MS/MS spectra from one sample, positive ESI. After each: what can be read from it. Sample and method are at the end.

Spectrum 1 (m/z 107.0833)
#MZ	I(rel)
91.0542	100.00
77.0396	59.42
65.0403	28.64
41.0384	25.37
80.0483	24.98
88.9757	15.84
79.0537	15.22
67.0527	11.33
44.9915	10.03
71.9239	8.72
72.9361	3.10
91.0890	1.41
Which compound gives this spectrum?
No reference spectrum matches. No confident formula. Fragments with one fitting formula: 79.0537 C6H7+, 41.0384 C3H5+.

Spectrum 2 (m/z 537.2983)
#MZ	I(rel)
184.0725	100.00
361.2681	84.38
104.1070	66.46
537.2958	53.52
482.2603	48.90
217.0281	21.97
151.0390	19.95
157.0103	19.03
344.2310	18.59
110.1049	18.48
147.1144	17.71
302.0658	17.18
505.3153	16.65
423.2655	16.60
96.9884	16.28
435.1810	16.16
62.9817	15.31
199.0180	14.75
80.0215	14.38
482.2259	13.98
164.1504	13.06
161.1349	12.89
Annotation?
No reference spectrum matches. No confident formula. Losses from the precursor: C6H8O6 to 361.2681. Fragments with one fitting formula: 104.1070 C5H14NO+. Possible markers: 104.1070 (choline).

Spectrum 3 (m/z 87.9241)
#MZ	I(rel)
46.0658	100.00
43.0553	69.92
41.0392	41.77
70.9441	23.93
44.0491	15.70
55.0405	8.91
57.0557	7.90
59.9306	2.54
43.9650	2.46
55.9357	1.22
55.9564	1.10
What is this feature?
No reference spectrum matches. No confident formula.

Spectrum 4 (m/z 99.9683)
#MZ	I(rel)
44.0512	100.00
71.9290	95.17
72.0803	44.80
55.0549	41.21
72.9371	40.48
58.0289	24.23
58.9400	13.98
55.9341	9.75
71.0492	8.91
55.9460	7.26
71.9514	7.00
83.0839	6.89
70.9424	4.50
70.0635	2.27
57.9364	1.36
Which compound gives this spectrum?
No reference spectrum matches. No confident formula.

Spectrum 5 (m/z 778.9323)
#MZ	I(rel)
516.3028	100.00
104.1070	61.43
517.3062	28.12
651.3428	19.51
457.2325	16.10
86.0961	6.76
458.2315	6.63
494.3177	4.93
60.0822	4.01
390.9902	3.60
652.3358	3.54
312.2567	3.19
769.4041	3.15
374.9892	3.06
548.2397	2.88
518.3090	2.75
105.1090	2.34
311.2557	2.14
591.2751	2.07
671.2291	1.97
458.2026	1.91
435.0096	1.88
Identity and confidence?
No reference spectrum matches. No confident formula. Fragments with one fitting formula: 104.1070 C5H14NO+, 86.0961 C5H12N+. Possible markers: 104.1070 (choline).

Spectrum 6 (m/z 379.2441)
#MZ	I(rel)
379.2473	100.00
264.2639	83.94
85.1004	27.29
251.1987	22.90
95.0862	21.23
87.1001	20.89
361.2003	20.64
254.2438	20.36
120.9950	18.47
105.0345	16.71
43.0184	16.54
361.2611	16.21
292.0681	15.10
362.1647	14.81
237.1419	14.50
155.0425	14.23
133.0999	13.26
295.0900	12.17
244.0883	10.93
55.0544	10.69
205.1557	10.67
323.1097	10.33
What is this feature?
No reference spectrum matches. No confident formula. Fragments with one fitting formula: 95.0862 C7H11+, 85.1004 C6H13+, 55.0544 C4H7+, 43.0184 C2H3O+.

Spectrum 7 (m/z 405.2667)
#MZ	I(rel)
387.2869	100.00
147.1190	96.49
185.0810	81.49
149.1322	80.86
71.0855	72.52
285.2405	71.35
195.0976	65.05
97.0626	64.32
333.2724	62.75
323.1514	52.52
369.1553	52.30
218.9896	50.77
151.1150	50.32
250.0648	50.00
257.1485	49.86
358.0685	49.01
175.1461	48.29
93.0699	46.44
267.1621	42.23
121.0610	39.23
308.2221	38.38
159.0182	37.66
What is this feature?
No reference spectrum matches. No confident formula. Fragments with one fitting formula: 149.1322 C11H17+, 93.0699 C7H9+, 71.0855 C5H11+.

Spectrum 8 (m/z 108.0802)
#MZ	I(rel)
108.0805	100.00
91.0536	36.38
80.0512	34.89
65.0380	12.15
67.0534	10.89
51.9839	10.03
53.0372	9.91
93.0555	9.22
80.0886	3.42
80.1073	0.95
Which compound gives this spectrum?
Tentative composition C7H10N+. This spectrum alone may not be enough to confirm it.

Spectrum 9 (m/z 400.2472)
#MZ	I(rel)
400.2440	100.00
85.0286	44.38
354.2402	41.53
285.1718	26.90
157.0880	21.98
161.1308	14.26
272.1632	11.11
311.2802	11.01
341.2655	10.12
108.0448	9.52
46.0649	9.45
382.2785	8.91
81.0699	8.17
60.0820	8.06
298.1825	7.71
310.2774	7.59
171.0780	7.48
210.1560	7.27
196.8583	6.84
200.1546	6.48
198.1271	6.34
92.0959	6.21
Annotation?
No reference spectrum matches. No confident formula. Losses from the precursor: CH2O2 to 354.2402. Fragments with one fitting formula: 108.0448 C6H6NO+, 85.0286 C4H5O2+, 81.0699 C6H9+, 46.0649 C2H8N+. Possible markers: 85.0286 (the acylcarnitine marker).

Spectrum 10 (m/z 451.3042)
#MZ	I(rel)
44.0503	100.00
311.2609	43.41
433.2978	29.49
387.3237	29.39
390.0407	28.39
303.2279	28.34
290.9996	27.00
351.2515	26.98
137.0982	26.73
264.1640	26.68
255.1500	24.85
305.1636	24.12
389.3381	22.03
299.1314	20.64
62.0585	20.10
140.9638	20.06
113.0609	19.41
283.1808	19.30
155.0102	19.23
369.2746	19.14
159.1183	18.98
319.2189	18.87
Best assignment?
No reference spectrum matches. No confident formula. Fragments with one fitting formula: 44.0503 C2H6N+.

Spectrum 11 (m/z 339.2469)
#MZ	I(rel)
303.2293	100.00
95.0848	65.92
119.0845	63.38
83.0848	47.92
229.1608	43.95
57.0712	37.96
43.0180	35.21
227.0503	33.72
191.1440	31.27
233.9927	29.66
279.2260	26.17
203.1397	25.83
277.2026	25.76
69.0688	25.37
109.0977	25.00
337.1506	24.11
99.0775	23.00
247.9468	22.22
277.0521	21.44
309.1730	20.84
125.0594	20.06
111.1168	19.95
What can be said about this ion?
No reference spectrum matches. No confident formula. Losses from the precursor: C2H4O2 to 279.2260. Fragments with one fitting formula: 111.1168 C8H15+, 83.0848 C6H11+, 69.0688 C5H9+, 43.0180 C2H3O+.

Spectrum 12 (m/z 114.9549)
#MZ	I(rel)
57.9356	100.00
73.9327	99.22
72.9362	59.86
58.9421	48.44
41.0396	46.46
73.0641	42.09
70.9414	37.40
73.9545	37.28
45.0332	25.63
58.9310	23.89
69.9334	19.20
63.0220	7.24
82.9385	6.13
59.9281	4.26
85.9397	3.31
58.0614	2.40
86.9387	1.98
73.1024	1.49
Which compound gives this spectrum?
Reads as inorganic or metal-containing ion. (p = 0.80).

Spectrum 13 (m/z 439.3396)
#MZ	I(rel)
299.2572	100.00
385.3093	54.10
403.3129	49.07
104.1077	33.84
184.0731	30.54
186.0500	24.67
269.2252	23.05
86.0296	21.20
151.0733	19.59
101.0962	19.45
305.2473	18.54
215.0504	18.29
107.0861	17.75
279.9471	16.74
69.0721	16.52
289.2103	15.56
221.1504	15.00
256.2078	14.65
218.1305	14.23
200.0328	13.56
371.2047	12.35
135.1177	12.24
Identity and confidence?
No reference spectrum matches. No confident formula. Losses from the precursor: 3 H2O to 385.3093. Fragments with one fitting formula: 135.1177 C10H15+, 107.0861 C8H11+, 104.1077 C5H14NO+. Possible markers: 104.1077 (choline).

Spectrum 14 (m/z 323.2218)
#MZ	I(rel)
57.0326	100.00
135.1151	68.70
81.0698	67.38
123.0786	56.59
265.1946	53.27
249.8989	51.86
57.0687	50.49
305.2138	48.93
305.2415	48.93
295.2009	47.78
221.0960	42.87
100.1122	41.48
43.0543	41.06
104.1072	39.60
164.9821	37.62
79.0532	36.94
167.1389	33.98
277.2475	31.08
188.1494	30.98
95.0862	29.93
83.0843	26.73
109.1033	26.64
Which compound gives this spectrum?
The ion is C19H31O4+. Some main peaks are unassigned, so the spectrum may be mixed.

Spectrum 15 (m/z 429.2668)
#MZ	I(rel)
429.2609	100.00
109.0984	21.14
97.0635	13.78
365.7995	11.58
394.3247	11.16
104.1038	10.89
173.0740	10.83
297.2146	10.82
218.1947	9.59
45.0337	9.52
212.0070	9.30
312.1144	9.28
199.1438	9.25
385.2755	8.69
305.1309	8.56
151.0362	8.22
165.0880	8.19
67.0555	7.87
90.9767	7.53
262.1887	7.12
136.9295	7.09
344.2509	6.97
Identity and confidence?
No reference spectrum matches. No confident formula. Losses from the precursor: CO2 to 385.2755. Fragments with one fitting formula: 45.0337 C2H5O+.

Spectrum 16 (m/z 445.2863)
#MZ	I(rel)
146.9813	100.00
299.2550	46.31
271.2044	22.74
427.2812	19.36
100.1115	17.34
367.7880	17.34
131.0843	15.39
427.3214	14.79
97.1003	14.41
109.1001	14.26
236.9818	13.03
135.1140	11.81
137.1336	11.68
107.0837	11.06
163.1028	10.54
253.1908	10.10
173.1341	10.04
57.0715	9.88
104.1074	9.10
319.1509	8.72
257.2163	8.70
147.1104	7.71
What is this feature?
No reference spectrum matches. No confident formula. Fragments with one fitting formula: 104.1074 C5H14NO+, 100.1115 C6H14N+, 97.1003 C7H13+.

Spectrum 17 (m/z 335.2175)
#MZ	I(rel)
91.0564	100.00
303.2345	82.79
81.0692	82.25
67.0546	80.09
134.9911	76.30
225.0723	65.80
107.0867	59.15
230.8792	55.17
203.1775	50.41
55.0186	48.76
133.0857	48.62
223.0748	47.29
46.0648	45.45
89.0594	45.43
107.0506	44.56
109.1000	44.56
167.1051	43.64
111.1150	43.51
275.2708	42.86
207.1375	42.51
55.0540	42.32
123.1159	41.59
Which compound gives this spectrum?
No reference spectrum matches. No confident formula. Fragments with one fitting formula: 89.0594 C4H9O2+, 67.0546 C5H7+, 55.0540 C4H7+, 55.0186 C3H3O+, 46.0648 C2H8N+. Possible markers: 89.0594 (polyethylene glycol unit).

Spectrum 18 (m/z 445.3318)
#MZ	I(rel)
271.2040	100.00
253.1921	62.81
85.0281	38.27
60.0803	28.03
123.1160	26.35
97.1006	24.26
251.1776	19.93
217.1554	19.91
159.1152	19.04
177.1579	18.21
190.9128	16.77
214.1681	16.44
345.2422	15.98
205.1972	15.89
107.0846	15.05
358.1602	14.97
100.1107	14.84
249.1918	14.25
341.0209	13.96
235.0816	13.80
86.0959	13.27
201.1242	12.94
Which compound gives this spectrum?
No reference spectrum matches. No confident formula. Fragments with one fitting formula: 97.1006 C7H13+, 86.0959 C5H12N+, 85.0281 C4H5O2+, 60.0803 C3H10N+. Possible markers: 85.0281 (the acylcarnitine marker).

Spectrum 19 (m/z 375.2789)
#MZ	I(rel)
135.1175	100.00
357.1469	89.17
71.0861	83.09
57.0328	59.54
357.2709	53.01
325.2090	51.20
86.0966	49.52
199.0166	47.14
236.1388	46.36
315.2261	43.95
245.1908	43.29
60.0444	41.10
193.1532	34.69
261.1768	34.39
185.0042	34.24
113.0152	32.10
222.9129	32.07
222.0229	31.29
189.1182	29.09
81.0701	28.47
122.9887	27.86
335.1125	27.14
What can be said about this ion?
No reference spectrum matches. No confident formula. Fragments with one fitting formula: 135.1175 C10H15+, 86.0966 C5H12N+, 81.0701 C6H9+, 71.0861 C5H11+, 60.0444 C2H6NO+, 57.0328 C3H5O+.

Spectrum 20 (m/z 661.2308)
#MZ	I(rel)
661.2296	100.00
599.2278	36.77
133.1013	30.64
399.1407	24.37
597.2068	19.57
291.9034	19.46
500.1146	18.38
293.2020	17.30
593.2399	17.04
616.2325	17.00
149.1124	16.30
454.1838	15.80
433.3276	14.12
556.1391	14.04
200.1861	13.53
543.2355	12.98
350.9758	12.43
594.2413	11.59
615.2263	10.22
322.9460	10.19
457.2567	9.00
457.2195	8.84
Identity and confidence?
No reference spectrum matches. No confident formula. Losses from the precursor: CH2O2 to 615.2263. Fragments with one fitting formula: 133.1013 C10H13+.

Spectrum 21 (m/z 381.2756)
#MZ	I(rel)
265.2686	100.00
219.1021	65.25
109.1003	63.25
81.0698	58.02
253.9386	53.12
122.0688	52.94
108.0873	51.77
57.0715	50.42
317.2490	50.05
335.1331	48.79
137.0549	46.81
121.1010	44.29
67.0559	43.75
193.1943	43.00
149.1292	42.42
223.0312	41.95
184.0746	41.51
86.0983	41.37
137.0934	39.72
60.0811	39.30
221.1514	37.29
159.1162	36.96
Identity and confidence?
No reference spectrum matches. No confident formula. Fragments with one fitting formula: 159.1162 C12H15+, 121.1010 C9H13+, 81.0698 C6H9+, 60.0811 C3H10N+.

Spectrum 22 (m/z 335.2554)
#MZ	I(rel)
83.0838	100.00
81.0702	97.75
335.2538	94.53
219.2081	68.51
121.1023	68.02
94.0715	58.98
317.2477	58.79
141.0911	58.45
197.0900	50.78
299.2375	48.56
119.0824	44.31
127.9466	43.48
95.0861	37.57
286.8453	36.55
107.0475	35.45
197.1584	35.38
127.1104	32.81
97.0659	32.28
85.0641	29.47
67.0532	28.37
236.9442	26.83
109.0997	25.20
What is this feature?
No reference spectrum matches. No confident formula. Fragments with one fitting formula: 95.0861 C7H11+, 81.0702 C6H9+.

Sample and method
Source: Homo sapiens
Mass spectrometer: 6545 Q-TOF LC/MS
Data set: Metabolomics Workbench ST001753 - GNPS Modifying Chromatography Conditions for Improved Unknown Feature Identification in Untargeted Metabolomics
